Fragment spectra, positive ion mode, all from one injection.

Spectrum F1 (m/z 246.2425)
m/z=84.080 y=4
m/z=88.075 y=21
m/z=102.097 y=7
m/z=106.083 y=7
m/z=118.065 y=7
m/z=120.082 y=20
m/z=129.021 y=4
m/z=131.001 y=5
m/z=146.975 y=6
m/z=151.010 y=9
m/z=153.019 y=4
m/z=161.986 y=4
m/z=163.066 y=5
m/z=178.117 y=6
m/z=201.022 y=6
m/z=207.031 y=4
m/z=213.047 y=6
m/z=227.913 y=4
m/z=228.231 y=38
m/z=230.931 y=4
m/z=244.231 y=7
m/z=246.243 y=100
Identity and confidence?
Composition C14H32NO2+; not identified further. RT = 3.6 min

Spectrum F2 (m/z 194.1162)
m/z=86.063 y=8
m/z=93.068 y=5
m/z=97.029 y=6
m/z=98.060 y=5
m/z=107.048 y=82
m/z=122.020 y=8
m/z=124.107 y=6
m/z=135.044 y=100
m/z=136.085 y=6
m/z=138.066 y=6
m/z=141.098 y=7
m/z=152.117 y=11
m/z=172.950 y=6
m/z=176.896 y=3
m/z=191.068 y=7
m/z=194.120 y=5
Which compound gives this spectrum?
Small ions: 138.066 C6H8N3O+, 97.029 C5H5O2+. RT = 5.0 min

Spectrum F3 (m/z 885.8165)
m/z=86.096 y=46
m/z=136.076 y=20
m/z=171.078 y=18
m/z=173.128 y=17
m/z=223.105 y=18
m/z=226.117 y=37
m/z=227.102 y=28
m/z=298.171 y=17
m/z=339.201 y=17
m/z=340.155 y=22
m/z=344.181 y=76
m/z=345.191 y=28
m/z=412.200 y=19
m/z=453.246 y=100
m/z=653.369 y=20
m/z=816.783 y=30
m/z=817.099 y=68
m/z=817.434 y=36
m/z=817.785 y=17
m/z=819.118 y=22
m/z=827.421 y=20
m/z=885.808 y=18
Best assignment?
Small ions: 136.076 C8H10NO+, 86.096 C5H12N+. RT = 3.7 min

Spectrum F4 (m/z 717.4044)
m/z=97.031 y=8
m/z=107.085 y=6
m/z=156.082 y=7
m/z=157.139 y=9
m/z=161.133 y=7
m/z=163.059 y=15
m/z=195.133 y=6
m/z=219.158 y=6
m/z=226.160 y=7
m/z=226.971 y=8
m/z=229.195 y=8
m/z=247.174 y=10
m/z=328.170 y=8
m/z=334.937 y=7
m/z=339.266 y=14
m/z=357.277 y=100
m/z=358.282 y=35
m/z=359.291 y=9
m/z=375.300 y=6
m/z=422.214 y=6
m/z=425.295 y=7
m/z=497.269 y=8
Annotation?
C36H61O14+; most likely C36H60O14 as [M+H]+. No structure assigned. A better scan would help confirm this. RT = 4.7 min.
Peaks: 357.277 C24H37O2+; 339.266 C24H35O+; 229.195 C17H25+; 219.158 C11H23O4+; 161.133 C12H17+; 107.085 C8H11+

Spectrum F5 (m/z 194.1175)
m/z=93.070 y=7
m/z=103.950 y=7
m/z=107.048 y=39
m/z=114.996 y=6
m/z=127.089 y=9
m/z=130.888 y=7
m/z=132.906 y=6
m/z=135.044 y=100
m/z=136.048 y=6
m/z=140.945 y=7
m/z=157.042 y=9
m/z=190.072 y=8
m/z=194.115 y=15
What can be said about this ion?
Composition C11H16NO2+; not identified further. A better scan would help confirm this. RT = 3.9 min.
Peaks: 135.044 C8H7O2+; 93.070 C7H9+
Structure candidates, most likely first: (4-carboxyphenyl)methyl-trimethylazanium, C[N+](C)(C)Cc1ccc(C(=O)O)cc1 as [M]+, p=13%; 2-phenyl-2-(trimethylazaniumyl)acetate, C[N+](C)(C)C(C(=O)[O-])c1ccccc1 as [M+H]+, p=3%; C[N+](C)(C)CC(=O)c1ccc(O)cc1 as [M]+ (in silico), p=3%; none of these, p=81%

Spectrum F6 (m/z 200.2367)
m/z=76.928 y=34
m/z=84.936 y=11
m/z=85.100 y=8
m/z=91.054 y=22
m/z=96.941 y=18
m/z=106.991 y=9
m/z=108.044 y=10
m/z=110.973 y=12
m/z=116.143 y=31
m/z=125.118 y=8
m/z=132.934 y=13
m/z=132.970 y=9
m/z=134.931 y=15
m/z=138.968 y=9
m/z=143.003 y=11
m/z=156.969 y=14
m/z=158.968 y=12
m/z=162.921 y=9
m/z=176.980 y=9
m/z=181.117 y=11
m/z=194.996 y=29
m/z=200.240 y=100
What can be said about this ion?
Small ions: 116.143 C7H18N+, 85.100 C6H13+. RT = 3.8 min

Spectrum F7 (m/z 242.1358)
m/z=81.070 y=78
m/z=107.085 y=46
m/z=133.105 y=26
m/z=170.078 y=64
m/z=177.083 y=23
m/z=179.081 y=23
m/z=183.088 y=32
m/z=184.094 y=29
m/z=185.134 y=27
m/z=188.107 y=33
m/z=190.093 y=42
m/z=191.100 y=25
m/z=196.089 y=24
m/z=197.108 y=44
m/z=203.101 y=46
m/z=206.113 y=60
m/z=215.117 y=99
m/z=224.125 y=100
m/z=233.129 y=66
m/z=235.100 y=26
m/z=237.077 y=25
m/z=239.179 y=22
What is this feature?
Mass differences fit H2O to 224.125. RT = 4.9 min

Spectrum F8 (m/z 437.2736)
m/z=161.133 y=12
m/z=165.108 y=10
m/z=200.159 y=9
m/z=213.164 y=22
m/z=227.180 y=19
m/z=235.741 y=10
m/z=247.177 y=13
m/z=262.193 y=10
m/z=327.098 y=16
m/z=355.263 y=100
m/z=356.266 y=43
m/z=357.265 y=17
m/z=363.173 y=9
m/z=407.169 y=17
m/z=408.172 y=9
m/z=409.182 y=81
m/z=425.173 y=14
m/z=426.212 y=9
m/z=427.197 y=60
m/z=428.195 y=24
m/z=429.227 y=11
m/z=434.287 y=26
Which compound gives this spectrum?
Best ion formula, uncertain: C25H41O4S+. A better scan would help confirm this. Some main peaks are unassigned, so the spectrum may be mixed. RT = 4.9 min

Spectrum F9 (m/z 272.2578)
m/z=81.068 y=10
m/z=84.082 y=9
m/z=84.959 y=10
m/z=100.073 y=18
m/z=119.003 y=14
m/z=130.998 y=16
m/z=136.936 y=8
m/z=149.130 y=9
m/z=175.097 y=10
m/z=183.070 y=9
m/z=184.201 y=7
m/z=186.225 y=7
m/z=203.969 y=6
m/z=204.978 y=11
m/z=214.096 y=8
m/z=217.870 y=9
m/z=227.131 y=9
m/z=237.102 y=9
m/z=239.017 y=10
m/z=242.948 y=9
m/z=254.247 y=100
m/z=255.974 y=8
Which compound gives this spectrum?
Best ion formula, uncertain: C16H34NO2+. RT = 4.5 min.
Peaks: 254.247 C16H32NO+; 84.082 C5H10N+

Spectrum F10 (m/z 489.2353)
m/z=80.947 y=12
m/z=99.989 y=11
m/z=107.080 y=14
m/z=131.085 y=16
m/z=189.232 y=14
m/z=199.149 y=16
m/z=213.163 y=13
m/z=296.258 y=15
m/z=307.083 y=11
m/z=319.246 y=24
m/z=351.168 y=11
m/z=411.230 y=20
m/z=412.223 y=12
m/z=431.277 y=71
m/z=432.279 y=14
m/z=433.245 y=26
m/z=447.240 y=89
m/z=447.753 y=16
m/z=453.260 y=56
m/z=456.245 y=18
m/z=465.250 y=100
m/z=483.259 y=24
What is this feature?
Mass differences fit HCl to 453.260. Small ions: 131.085 C10H11+. RT = 4.9 min

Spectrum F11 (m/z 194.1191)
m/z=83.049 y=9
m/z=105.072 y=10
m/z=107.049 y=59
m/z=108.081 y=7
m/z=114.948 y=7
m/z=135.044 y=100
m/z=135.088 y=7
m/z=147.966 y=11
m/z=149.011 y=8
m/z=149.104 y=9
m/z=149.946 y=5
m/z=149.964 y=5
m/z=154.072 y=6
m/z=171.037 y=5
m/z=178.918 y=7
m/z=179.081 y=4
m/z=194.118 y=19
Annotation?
Small ions: 108.081 C7H10N+, 107.049 C7H7O+, 83.049 C5H7O+. RT = 5.6 min

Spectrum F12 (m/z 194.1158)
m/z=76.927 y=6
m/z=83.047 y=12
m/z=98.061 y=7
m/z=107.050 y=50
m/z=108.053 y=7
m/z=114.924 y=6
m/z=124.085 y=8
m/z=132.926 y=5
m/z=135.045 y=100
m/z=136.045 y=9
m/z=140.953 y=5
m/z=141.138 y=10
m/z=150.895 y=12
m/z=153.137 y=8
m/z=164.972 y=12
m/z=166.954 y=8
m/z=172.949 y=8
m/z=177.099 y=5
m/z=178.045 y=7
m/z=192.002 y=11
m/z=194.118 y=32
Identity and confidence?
Small ions: 98.061 C5H8NO+. RT = 5.4 min

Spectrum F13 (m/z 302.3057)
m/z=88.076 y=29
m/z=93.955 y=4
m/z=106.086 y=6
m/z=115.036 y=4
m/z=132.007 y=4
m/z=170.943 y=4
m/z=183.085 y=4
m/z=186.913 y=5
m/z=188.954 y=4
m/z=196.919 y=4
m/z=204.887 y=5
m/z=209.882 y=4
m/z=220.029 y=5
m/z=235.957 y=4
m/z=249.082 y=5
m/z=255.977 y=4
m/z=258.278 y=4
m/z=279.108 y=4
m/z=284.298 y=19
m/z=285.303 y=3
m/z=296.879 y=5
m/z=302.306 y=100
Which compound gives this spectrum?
Composition C18H40NO2+; not identified further. RT = 5.1 min

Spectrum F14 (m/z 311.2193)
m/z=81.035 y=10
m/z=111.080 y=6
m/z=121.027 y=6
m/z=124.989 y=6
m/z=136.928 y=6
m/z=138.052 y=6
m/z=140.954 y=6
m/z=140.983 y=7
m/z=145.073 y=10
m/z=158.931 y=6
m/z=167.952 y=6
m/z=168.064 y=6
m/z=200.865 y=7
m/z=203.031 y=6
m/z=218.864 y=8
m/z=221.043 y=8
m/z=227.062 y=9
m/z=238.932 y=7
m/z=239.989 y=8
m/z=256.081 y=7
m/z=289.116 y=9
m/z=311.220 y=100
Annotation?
Best ion formula, uncertain: C16H32NaO4+. Another ion of the same compound would help confirm this. RT = 5.2 min

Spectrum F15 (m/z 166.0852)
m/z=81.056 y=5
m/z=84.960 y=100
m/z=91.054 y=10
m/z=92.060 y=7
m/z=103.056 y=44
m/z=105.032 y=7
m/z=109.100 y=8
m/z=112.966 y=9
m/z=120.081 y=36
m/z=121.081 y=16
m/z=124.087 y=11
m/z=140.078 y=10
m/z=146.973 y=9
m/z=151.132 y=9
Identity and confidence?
Best ion formula, uncertain: C9H12NO2+. A better scan would help confirm this. Some main peaks are unassigned, so the spectrum may be mixed. RT = 5.6 min

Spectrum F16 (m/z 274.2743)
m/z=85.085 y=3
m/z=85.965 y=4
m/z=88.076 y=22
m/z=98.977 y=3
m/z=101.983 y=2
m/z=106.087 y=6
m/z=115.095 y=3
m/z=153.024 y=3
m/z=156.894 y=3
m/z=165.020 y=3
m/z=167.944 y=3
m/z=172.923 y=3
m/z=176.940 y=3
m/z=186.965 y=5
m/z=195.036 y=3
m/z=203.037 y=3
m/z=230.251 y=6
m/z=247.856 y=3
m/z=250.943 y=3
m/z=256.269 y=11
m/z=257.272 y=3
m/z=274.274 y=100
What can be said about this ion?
Composition C16H36NO2+; not identified further. RT = 4.4 min

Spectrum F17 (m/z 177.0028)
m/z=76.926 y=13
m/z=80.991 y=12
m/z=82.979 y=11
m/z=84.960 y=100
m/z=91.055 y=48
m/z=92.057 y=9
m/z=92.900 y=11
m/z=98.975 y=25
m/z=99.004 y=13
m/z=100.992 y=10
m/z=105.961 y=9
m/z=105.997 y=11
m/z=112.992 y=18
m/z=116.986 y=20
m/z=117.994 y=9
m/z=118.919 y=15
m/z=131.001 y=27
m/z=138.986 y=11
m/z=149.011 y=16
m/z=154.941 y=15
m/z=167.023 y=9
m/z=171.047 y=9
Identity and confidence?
Unassigned. RT = 4.2 min

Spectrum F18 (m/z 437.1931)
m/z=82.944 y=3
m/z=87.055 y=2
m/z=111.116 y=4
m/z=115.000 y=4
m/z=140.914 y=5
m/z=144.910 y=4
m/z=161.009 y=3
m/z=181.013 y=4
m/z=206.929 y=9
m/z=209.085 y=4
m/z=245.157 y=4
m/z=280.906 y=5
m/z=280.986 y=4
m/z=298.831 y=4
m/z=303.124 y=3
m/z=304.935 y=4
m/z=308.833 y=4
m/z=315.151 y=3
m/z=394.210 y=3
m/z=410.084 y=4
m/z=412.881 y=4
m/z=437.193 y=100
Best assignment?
Best ion formula, uncertain: C24H30NaO6+. A better scan would help confirm this. RT = 5.5 min

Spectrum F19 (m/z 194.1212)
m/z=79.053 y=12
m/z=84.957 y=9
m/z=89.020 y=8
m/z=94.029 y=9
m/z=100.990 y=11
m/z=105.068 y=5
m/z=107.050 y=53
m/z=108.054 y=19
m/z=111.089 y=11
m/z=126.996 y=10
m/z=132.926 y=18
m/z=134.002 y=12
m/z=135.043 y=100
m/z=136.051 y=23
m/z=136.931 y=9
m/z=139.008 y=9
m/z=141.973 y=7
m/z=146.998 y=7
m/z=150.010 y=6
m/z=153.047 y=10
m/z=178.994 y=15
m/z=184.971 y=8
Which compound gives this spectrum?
Not annotated. RT = 4.2 min

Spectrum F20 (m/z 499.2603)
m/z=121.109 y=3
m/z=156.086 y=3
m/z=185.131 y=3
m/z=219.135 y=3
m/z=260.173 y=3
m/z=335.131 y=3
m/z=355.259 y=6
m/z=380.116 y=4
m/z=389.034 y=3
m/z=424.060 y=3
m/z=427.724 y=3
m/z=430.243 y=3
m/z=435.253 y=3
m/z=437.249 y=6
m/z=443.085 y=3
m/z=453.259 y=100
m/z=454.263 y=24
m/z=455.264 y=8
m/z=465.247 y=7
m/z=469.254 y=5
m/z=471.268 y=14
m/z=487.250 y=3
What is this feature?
Ranked ion formulas (unconfirmed): C28H39N2O4S+ 0.11. RT = 4.9 min

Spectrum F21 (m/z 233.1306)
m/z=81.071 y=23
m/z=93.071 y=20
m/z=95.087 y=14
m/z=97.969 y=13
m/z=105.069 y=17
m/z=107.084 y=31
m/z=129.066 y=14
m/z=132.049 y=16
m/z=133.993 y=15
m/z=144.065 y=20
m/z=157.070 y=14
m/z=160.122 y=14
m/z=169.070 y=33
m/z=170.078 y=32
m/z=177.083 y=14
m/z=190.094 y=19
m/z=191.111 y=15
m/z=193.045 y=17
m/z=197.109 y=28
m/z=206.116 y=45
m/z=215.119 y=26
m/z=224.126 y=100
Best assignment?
Mass differences fit 2 H2O to 197.109. Small ions: 129.066 C5H9N2O2+, 105.069 C8H9+. RT = 4.9 min

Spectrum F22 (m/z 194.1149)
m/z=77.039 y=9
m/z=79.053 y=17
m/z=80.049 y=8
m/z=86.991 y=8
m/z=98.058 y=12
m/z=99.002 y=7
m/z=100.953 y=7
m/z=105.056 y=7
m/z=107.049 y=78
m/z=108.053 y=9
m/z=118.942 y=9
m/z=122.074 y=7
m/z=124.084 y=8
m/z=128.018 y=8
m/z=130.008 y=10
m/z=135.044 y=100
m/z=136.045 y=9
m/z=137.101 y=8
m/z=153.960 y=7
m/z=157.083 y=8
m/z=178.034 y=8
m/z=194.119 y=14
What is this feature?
Not annotated. RT = 4.3 min

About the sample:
Sample origin: Lactobacillus gasseri
Instrument: maXis
This injection: material: bacterial culture; medium: reinforced clostridial medium with bile salts; extract: methanol; strain: Lactobacillus gasseri EX336960VC13; method: polar C18 reverse phase, positive ESI, maXis Q-ToF; time: 72 h anaerobic incubation
Project: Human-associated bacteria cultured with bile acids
